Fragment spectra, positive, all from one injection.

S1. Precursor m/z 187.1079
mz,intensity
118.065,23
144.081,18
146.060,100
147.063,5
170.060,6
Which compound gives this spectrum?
Ion formula C8H15N2O3+; adduct and structure open. This ion alone may not settle the call. Much of the strong signal is not assigned to this ion. RT 1.0 min.

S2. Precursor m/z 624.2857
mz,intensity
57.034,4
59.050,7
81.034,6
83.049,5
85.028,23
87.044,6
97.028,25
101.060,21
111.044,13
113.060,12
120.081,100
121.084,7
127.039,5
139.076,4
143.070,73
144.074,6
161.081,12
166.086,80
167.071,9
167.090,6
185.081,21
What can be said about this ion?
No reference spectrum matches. Tentative formulas, best first: C27H46NO15+ (91% of fragment height). If right, neutral C27H42O15, [M+NH4]+. If C27H46NO15+: fragments: 185.081 C9H13O4+, 167.071 C9H11O3+, 166.086 C9H12NO2+, 161.081 C7H13O4+, 143.070 C7H11O3+, 139.076 C8H11O2+, 127.039 C6H7O3+, 113.060 C6H9O2+, 111.044 C6H7O2+, 101.060 C5H9O2+, 97.028 C5H5O2+, 87.044 C4H7O2+, 85.028 C4H5O2+, 83.049 C5H7O+, 81.034 C5H5O+, 59.050 C3H7O+, 57.034 C3H5O+. RT 0.5 min.

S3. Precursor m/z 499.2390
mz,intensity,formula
59.050,9,C3H7O+
85.029,26,C4H5O2+
87.044,4,C4H7O2+
97.029,8,C5H5O2+
101.060,19,C5H9O2+
113.060,5,C6H9O2+
137.060,12,C8H9O2+
143.071,100,C7H11O3+
144.074,9,
161.081,17,C7H13O4+
185.082,13,C9H13O4+
Best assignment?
C21H39O13+; most likely C21H38O13 as [M+H]+. No structure assigned. Confidence 0.85. RT 2.0 min.

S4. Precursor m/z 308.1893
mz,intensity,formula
57.070,9,C4H9+
67.055,5,C5H7+
71.086,10,C5H11+
81.070,13,C6H9+
85.065,6,C5H9O+
85.101,5,C6H13+
93.070,6,C7H9+
95.086,13,C7H11+
107.086,7,C8H11+
109.101,10,C8H13+
121.101,8,C9H13+
126.022,100,C2H8NO3S+
131.086,4,C10H11+
147.044,18,
163.112,5,C11H15O+
175.112,4,C12H15O+
191.107,6,
207.138,5,C13H19O2+
225.091,6,
273.185,15,
291.195,10,
Best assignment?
C14H30NO4S+; most likely C14H29NO4S as [M+H]+. No structure assigned. Likely class: Fatty Acyls. Confidence 0.92. RT 4.4 min.
Possible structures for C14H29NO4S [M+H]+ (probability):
  Tau-C12:0, CCCCCCCCCCCC(=O)NCCS(=O)(=O)O (20%)
  none of these (80%)

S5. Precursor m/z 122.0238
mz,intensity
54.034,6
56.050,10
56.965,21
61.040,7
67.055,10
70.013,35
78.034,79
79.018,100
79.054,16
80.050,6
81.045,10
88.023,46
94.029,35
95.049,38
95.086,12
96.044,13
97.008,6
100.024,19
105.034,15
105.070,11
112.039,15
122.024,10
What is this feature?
Ion formula probably C6H4NO2+. RT 0.4 min.

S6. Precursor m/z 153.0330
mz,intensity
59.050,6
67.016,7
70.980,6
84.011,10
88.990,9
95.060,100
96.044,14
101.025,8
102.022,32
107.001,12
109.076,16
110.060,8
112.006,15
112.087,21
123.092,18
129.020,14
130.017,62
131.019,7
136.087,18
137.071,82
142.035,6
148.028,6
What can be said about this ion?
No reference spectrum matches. No confident formula. Low-mass fragments fit 59.050 C3H7O+. RT 0.3 min.

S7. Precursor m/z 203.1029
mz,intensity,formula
84.045,4,C4H6NO+
86.060,32,C4H8NO+
86.097,100,C5H12N+
87.100,5,
90.055,24,C3H8NO2+
100.076,9,C5H10NO+
112.112,9,C7H14N+ (loss of CHNO4)
114.055,36,C5H8NO2+ (loss of C3H7NO2)
138.055,4,C7H8NO2+ (loss of CH7NO2)
158.118,45,
186.076,6,C8H12NO4+ (loss of NH3)
What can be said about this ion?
[M+H]+ of C8H14N2O4; a weak lead is 2-[[(2S)-2-acetamidopropanoyl]amino]propanoic acid, CC(=O)NC(C)C(=O)NC(C)C(=O)O or something close to it. Likely class: Carboxylic acids and derivatives. Confidence 0.66. RT 0.4 min.
Possible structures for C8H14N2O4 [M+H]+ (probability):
  2-[[(2S)-2-acetamidopropanoyl]amino]propanoic acid, CC(=O)NC(C)C(=O)NC(C)C(=O)O (66%)
  none of these (34%)

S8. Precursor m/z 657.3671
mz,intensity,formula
73.040,5,
73.065,2,C4H9O+
87.044,9,C4H7O2+
88.048,3,
89.060,50,C4H9O2+
90.063,17,
91.064,9,
91.066,2,
133.086,26,C6H13O3+
134.090,12,
135.090,7,
136.094,3,
177.112,4,C8H17O4+
178.116,3,
179.117,2,
657.367,100,precursor
What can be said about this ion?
Likely HO-PEG14-OH, OCCOCCOCCOCCOCCOCCOCCOCCOCCOCCOCCOCCOCCOCCO (C28H58O15, [M+Na]+). This ion alone may not settle the call. Confidence 0.77. RT 2.9 min.

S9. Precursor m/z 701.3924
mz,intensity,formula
70.065,6,
72.919,4,
87.044,19,C4H7O2+
88.048,6,
89.060,100,C4H9O2+
90.063,32,
91.064,11,
92.067,6,
102.070,5,
133.086,45,C6H13O3+
134.090,15,
135.090,11,
225.150,4,
267.827,5,
463.820,5,
528.637,5,
623.739,6,
657.118,5,
701.393,91,precursor
Identity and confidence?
Likely HO-PEG15-OH, OCCOCCOCCOCCOCCOCCOCCOCCOCCOCCOCCOCCOCCOCCOCCO (C30H62O16, [M+Na]+). Likely class: Organooxygen compounds. This ion alone may not settle the call. Confidence 0.83. RT 2.9 min.

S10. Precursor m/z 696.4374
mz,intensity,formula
73.065,5,C4H9O+
87.044,13,C4H7O2+
89.060,100,C4H9O2+
133.086,43,C6H13O3+
135.988,4,
175.097,4,C8H15O4+
177.112,7,C8H17O4+
180.102,5,C10H14NO2+
254.254,4,
283.931,4,
303.170,5,
318.779,4,
596.110,5,
624.455,5,
What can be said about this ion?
Likely HO-PEG15-OH, OCCOCCOCCOCCOCCOCCOCCOCCOCCOCCOCCOCCOCCOCCOCCO (C30H62O16, [M+NH4]+). Likely class: Organooxygen compounds. Confidence 0.86. RT 3.5 min.
Possible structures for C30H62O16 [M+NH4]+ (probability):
  HO-PEG15-OH, OCCOCCOCCOCCOCCOCCOCCOCCOCCOCCOCCOCCOCCOCCOCCO (86%)
  none of these (14%)

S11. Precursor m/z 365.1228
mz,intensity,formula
81.070,5,C6H9+
107.049,4,C7H7O+
121.065,14,C8H9O+
123.044,7,C7H7O2+
137.060,10,C8H9O2+
139.039,17,C7H7O3+
149.060,100,C9H9O2+
150.063,9,
167.070,20,C9H11O3+
181.050,14,C9H9O4+
Identity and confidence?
Ion formula probably C18H21O8+. Confidence 0.70. RT 2.7 min.

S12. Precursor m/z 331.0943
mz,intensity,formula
67.055,7,C5H7+
81.070,10,C6H9+
91.889,5,
93.070,8,C7H9+
95.086,16,C7H11+
97.065,7,C6H9O+
107.049,23,C7H7O+
107.086,8,C8H11+
119.086,6,C9H11+
121.101,8,
123.044,5,C7H7O2+
123.081,7,C8H11O+
123.117,5,
149.060,27,C9H9O2+
149.097,7,
161.133,6,
174.112,6,
259.168,5,
277.216,7,
294.214,5,
296.128,8,
331.094,100,precursor
Best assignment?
Ion formula probably C19H16NaO4+. Confidence 0.66. RT 3.8 min.
Possible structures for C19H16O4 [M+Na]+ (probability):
  3-[(2,4-dimethoxyphenyl)methylidene]-5-phenylfuran-2-one, COc1ccc(C=C2C=C(c3ccccc3)OC2=O)c(OC)c1 (9%)
  7-(3-oxobutan-2-yloxy)-4-phenylchromen-2-one, CC(=O)C(C)Oc1ccc2c(-c3ccccc3)cc(=O)oc2c1 (6%)
  none of these (85%)

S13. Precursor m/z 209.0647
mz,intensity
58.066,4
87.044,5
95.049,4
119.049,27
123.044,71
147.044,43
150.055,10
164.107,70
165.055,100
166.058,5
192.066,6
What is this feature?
Ion formula C6H10N4NaO3+; adduct and structure open. This ion alone may not settle the call. Much of the strong signal is not assigned to this ion. RT 0.4 min.

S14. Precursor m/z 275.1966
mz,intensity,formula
70.065,7,C4H8N+
84.081,43,C5H10N+
86.096,12,C5H12N+
95.060,34,C5H7N2+
112.087,23,
116.071,7,C5H10NO2+
129.102,11,C6H13N2O+
130.087,23,C6H12NO2+
132.066,5,C5H10NO3+
138.055,6,C7H8NO2+
138.128,16,C9H16N+
156.138,10,C9H18NO+
158.118,16,C8H16NO2+
173.129,18,C8H17N2O2+
183.150,5,C10H19N2O+ (loss of C3H8O3)
201.160,9,C10H21N2O2+ (loss of C3H6O2)
219.170,8,C10H23N2O3+ (loss of C3H4O)
230.139,6,C11H20NO4+ (loss of C2H7N)
239.175,5,C13H23N2O2+ (loss of 2 H2O)
257.186,19,C13H25N2O3+ (loss of H2O)
258.123,8,
275.197,100,precursor
What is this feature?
C13H27N2O4+; most likely C13H26N2O4 as [M+H]+. No structure assigned. Likely class: Carboxylic acids and derivatives. A better scan would help confirm this. Confidence 0.91. RT 0.5 min.
Possible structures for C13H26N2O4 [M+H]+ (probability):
  CCCC(=O)NC(CCCCNCC(C)O)C(=O)O (in silico) (12%)
  none of these (88%)

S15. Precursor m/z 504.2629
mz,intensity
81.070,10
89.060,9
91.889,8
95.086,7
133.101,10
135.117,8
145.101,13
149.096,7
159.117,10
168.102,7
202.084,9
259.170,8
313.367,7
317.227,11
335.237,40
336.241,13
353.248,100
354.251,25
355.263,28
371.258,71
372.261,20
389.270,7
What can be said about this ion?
Ion formula probably C24H42NO8S+. This spectrum alone may not be enough to confirm it. RT 3.7 min.

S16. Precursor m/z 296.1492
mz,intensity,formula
60.045,47,
61.040,100,
81.070,6,C6H9+
93.070,5,C7H9+
95.086,5,C7H11+
105.070,10,C8H9+
107.086,6,C8H11+
109.065,8,C7H9O+
111.081,6,C7H11O+
113.060,17,C6H9O2+
125.097,6,C8H13O+
131.050,9,C9H7O+
145.101,6,C11H13+
149.060,88,C9H9O2+
150.063,9,
237.091,9,
251.086,6,
261.112,22,C15H17O4+ (loss of H2O + NH3)
262.116,6,
269.096,19,
279.123,77,C15H19O5+ (loss of NH3)
280.126,14,
Best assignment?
Ion formula C15H22NO5+; adduct and structure open. A better scan would help confirm this. Confidence 0.97. RT 3.5 min.

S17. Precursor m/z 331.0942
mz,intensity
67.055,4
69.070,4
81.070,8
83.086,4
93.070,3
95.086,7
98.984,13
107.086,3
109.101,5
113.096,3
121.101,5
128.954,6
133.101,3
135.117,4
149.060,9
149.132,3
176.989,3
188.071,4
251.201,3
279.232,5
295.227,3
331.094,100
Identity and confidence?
Ion formula C19H16NaO4+; adduct and structure open. This ion alone may not settle the call. RT 4.6 min.

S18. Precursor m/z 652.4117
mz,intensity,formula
57.052,4,
66.999,4,
76.069,5,
78.921,6,
87.044,21,C4H7O2+
89.060,100,C4H9O2+
91.889,10,
133.086,55,C6H13O3+
142.099,5,
168.102,8,C9H14NO2+
177.112,9,C8H17O4+
180.102,15,C10H14NO2+
191.043,5,
209.213,6,
260.914,5,
Best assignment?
Likely HO-PEG14-OH, OCCOCCOCCOCCOCCOCCOCCOCCOCCOCCOCCOCCOCCOCCO (C28H58O15, [M+NH4]+). Likely class: Organooxygen compounds. Confidence 0.83. RT 3.7 min.
Possible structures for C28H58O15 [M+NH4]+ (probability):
  HO-PEG14-OH, OCCOCCOCCOCCOCCOCCOCCOCCOCCOCCOCCOCCOCCOCCO (83%)
  none of these (17%)

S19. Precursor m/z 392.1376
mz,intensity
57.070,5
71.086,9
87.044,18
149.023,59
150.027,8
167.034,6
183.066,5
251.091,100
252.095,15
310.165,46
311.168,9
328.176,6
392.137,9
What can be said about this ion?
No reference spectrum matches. Tentative formulas, best first: C16H26NO8S+ (85% of fragment height). If C16H26NO8S+: fragment formulas: 328.176 C16H26NO6+, 310.165 C16H24NO5+, 251.091 C13H15O5+, 183.066 C9H11O4+, 167.034 C8H7O4+, 149.023 C8H5O3+, 87.044 C4H7O2+, 71.086 C5H11+, 57.070 C4H9+. RT 0.5 min.

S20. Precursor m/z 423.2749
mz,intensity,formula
67.055,7,C5H7+
73.029,16,C3H5O2+
77.007,5,
80.055,11,
81.070,8,C6H9+
85.065,7,C5H9O+
87.044,12,C4H7O2+
89.060,100,
90.977,13,
93.070,6,C7H9+
95.085,10,C7H11+
99.044,6,C5H7O2+
102.068,13,
116.839,5,
121.102,7,C9H13+
123.081,6,C8H11O+
133.086,60,
177.112,12,
199.125,8,
220.935,11,
227.816,6,
316.213,7,
Best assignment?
Ion formula probably C24H39O6+. A better scan would help confirm this. Confidence 0.83. RT 4.1 min.

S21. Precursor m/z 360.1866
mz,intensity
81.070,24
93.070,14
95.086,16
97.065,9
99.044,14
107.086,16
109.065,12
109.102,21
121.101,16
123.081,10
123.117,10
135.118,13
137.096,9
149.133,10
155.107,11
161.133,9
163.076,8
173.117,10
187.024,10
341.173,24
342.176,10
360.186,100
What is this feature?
Ion formula probably C19H28NaO5+. The selected precursor is its M+1 isotope peak. Confidence 0.57. RT 4.3 min.

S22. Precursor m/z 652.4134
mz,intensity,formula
59.989,4,
60.062,5,
61.080,4,
87.012,5,
87.044,16,C4H7O2+
89.060,100,C4H9O2+
107.981,5,
115.062,5,
132.135,5,
133.081,7,
133.086,44,C6H13O3+
159.924,5,
176.107,7,C11H14NO+
177.112,10,C8H17O4+
179.218,5,
180.102,8,C10H14NO2+
218.118,25,C13H16NO2+
236.128,46,C13H18NO3+
293.920,5,
348.167,6,C15H26NO8+
480.282,6,
What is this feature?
Ion formula probably C28H62NO15+. Confidence 0.52. RT 4.1 min.

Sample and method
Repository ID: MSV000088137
